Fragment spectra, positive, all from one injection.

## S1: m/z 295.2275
strong (>30%): 277.2176 [C18H29O2+] 165.1277 [C11H17O+] 163.1114 [C11H15O+] 151.1122 [C10H15O+] 149.0963 [C10H13O+] 147.1172 [C11H15+] 145.1009 [C11H13+] 133.1010 [C10H13+] 125.0960 121.1019 [C9H13+] 119.0858 [C9H11+] 109.1025 [C8H13+] 107.0866 [C8H11+] 105.0714 [C8H9+] 95.0873 [C7H11+] 93.0696 [C7H9+] 91.0548 [C7H7+] 81.0714 [C6H9+] 79.0559 [C6H7+]
medium (5-30%): 135.1164 [C10H15+] 131.0862 [C10H11+] 123.0810 [C8H11O+]
What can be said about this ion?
Ion C18H31O3+, likely [M+H]+ of C18H30O3; structure open. (p = 0.92). RT 314 s.

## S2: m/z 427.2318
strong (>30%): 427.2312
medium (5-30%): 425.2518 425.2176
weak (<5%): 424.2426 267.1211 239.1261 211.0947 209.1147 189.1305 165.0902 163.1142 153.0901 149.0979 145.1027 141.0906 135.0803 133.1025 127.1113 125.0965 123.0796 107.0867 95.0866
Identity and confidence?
Ion formula C20H36NaO8+; adduct and structure open. Another ion of the same compound would help confirm this. RT 317 s.

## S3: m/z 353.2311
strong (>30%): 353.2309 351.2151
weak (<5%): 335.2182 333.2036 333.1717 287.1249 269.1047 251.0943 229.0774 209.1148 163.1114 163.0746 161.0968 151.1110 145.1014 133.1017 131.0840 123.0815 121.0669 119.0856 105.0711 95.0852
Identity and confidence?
Best ion formula, uncertain: C18H34NaO5+. RT 314 s.

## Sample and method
Species: Homo sapiens
Instrument: maXis
Preparation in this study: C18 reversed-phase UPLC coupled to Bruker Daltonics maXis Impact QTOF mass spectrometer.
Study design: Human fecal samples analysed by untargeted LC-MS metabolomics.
Material: feces
Method: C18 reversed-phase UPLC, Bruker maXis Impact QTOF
Project: ONR - Human- QTOF
Repository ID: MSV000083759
